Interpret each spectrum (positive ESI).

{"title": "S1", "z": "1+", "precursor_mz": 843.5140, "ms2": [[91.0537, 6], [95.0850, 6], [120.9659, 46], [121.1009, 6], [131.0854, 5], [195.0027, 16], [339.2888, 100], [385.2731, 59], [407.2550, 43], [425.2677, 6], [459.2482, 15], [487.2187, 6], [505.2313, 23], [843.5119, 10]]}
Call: Best ion formula, uncertain: C46H77NaO10P+. Elutes at 41.7 min.
Peak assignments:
91.0537 = C7H7+
95.0850 = C7H11+
121.1009 = C9H13+
131.0854 = C10H11+
195.0027 = C3H9NaO6P+
339.2888 = C21H39O3+
385.2731 = C25H37O3+
505.2313 = C25H39NaO7P+
843.5119 = precursor

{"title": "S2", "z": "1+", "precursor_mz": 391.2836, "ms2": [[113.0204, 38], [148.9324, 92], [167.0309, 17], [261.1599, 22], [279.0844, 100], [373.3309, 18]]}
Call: Best ion formula, uncertain: C24H39O4+. This scan alone may not settle the call. Some main peaks are unassigned, so the spectrum may be mixed. Elutes at 40.4 min.

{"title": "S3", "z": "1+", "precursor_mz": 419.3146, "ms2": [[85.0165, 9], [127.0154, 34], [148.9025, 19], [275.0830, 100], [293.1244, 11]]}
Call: Composition C26H43O4+; not identified further. This scan alone may not settle the call. Some main peaks are unassigned, so the spectrum may be mixed. Elutes at 40.7 min.

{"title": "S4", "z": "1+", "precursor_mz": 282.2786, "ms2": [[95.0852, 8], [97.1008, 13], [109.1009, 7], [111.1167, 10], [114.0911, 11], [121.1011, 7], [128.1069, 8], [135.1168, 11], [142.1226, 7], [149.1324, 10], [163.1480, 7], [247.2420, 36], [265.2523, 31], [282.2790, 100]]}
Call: Tentatively the lipid FA 18:1 amide (C18H35NO, [M+H]+). Elutes at 41.8 min.
Peak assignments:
95.0852 = C7H11+ (loss of C11H25NO)
97.1008 = C7H13+ (loss of C11H23NO)
109.1009 = C8H13+ (loss of C10H23NO)
111.1167 = C8H15+ (loss of C10H21NO)
114.0911 = C6H12NO+ (loss of C12H24)
121.1011 = C9H13+ (loss of C9H23NO)
128.1069 = C7H14NO+ (loss of C11H22)
135.1168 = C10H15+ (loss of C8H21NO)
142.1226 = C8H16NO+ (loss of C10H20)
149.1324 = C11H17+ (loss of C7H19NO)
247.2420 = C18H31+ (loss of H2O + NH3)
265.2523 = C18H33O+ (loss of NH3)
282.2790 = precursor

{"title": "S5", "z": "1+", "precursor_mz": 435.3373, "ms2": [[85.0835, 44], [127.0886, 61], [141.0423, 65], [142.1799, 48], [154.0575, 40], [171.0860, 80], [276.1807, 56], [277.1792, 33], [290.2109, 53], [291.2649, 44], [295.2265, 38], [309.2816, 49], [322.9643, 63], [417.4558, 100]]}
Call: No annotation. Elutes at 41.3 min.

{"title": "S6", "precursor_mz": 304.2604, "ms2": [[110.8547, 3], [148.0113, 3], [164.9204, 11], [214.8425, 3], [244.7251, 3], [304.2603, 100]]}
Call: Composition C18H35NNaO+; not identified further. This ion alone may not settle the call. Elutes at 41.2 min.

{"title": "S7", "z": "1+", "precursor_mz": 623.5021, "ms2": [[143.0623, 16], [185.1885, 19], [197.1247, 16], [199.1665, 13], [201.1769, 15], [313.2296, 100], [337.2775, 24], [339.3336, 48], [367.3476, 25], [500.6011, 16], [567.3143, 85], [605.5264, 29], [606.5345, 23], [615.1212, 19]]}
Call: Composition C41H67O4+; not identified further. This scan alone may not settle the call. Some main peaks are unassigned, so the spectrum may be mixed. Elutes at 41.0 min.

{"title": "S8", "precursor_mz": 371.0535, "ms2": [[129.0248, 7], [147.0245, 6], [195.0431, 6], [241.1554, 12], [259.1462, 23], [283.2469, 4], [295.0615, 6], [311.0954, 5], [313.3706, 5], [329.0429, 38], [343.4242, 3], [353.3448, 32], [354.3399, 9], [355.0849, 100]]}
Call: Reads as metal adduct ion. This scan alone may not settle the call. Elutes at 40.3 min.

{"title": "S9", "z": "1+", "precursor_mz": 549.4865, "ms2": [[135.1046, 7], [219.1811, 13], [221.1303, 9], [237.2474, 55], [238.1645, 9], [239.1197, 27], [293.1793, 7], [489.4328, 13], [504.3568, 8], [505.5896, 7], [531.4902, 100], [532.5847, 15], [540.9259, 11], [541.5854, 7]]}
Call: Composition C35H65O4+; not identified further. This scan alone may not settle the call. Elutes at 41.1 min.

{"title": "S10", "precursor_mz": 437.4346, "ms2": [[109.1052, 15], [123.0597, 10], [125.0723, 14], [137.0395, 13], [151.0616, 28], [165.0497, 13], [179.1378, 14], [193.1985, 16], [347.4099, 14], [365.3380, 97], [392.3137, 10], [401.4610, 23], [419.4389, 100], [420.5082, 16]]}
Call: Composition C29H57O2+; not identified further. This scan alone may not settle the call. Some main peaks are unassigned, so the spectrum may be mixed. Elutes at 40.3 min.

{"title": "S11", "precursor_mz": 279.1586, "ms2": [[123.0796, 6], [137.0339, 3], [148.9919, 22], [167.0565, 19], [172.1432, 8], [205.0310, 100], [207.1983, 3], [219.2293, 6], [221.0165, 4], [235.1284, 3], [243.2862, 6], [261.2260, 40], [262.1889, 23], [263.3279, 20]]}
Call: Composition C16H23O4+; not identified further. This scan alone may not settle the call. Some main peaks are unassigned, so the spectrum may be mixed. Elutes at 40.6 min.

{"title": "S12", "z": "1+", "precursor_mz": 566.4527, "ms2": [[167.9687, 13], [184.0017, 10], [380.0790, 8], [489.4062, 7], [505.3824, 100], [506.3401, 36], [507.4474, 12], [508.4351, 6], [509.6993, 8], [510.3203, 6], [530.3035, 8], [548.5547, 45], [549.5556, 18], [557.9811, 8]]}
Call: Composition C30H65NO6P+; not identified further. This scan alone may not settle the call. Elutes at 41.7 min.

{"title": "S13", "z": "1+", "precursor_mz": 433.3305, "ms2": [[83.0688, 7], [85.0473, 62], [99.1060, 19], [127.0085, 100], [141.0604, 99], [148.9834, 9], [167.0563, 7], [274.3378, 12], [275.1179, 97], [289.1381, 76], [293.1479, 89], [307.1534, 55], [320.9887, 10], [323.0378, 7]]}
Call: Best ion formula, uncertain: C27H45O4+. This scan alone may not settle the call. Some main peaks are unassigned, so the spectrum may be mixed. Elutes at 41.1 min.

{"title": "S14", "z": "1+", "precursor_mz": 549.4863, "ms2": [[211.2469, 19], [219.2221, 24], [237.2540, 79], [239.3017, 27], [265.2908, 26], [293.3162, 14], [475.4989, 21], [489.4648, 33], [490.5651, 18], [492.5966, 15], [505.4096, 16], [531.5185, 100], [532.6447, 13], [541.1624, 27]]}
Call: Composition C35H65O4+; not identified further. This scan alone may not settle the call. Elutes at 40.2 min.

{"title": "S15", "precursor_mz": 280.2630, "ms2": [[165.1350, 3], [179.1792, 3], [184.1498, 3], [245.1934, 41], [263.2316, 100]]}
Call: Best ion formula, uncertain: C18H34NO+. Some main peaks are unassigned, so the spectrum may be mixed. Elutes at 40.5 min.

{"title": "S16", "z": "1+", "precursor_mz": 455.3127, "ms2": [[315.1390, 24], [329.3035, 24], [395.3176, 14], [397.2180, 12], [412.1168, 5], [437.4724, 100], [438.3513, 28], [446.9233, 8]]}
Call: Best ion formula, uncertain: C27H44NaO4+. This scan alone may not settle the call. Elutes at 40.5 min.

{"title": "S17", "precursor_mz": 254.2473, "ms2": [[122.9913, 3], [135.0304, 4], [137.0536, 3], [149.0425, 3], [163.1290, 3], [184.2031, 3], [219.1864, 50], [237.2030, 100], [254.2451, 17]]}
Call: Composition C16H32NO+; not identified further. This scan alone may not settle the call. Some main peaks are unassigned, so the spectrum may be mixed. Elutes at 40.8 min.

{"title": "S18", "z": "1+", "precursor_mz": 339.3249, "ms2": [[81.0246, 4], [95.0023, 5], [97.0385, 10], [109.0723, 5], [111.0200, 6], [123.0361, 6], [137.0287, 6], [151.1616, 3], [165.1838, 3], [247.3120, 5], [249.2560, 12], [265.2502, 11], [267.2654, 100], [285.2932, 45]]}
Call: Composition C22H43O2+; not identified further. This scan alone may not settle the call. Elutes at 40.7 min.

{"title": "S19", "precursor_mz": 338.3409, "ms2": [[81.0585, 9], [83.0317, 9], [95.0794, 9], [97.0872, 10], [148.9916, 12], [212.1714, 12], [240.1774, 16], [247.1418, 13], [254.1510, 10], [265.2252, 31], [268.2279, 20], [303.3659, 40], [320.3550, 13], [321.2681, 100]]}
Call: Best ion formula, uncertain: C22H44NO+. This scan alone may not settle the call. Elutes at 41.8 min.

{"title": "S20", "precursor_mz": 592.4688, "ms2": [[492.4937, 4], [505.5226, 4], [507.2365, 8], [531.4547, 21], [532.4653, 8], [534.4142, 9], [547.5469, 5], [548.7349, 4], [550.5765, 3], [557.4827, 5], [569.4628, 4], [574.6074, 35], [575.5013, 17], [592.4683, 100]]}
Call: Composition C32H67NO6P+; not identified further. This scan alone may not settle the call. Elutes at 41.2 min.

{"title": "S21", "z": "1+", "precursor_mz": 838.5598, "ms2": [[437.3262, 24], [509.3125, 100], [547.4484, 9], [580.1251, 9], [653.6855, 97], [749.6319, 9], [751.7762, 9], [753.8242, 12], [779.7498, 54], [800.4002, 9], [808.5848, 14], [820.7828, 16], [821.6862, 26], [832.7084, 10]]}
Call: Best ion formula, uncertain: C46H81NO10P+. This ion alone may not settle the call. Some main peaks are unassigned, so the spectrum may be mixed. Elutes at 41.3 min.

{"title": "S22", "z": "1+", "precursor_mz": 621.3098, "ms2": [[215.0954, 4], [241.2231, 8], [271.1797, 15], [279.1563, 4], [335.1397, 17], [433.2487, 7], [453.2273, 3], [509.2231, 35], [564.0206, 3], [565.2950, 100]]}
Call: Composition C33H51O7P2+; not identified further. This scan alone may not settle the call. Elutes at 41.0 min.

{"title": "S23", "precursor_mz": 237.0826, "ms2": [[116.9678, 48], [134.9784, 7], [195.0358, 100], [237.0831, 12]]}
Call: Likely calcium adduct ion: CaC8H21O3S+. Elutes at 40.9 min.

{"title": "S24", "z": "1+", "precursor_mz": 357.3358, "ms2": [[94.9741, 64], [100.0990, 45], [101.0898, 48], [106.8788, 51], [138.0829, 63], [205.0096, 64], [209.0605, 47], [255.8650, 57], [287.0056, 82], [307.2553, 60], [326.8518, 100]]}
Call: Best ion formula, uncertain: C22H45O3+. This scan alone may not settle the call. Elutes at 40.5 min.

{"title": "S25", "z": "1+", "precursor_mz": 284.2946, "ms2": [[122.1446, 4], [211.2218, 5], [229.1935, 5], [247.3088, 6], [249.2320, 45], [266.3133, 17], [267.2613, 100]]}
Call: Best ion formula, uncertain: C18H38NO+. This scan alone may not settle the call. Elutes at 40.2 min.

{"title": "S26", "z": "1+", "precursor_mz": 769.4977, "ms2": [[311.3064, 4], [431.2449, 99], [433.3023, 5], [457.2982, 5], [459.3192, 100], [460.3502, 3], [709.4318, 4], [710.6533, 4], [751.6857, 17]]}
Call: Best ion formula, uncertain: C40H75NaO10P+. This ion alone may not settle the call. Some main peaks are unassigned, so the spectrum may be mixed. Elutes at 41.4 min.

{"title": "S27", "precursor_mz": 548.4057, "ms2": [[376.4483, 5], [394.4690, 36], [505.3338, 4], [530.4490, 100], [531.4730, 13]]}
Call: Best ion formula, uncertain: C29H59NO6P+. This scan alone may not settle the call. Some main peaks are unassigned, so the spectrum may be mixed. Elutes at 41.5 min.

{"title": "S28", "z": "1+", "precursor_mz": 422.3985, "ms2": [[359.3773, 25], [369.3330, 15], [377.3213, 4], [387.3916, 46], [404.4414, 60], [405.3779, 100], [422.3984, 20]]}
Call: Best ion formula, uncertain: C27H52NO2+. This scan alone may not settle the call. Elutes at 41.7 min.

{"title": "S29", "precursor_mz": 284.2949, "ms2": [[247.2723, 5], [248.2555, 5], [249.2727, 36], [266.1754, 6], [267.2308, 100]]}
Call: Best ion formula, uncertain: C18H38NO+. This scan alone may not settle the call. Elutes at 41.4 min.

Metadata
Sample origin: Homo sapiens
Instrument: LTQ Orbitrap Velos
Material: Calu-3 2B4 cells
Treatment: MERS-CoV delta4b mutant infection
Method: lipidomics, positive mode
Time: 3 hours
Study: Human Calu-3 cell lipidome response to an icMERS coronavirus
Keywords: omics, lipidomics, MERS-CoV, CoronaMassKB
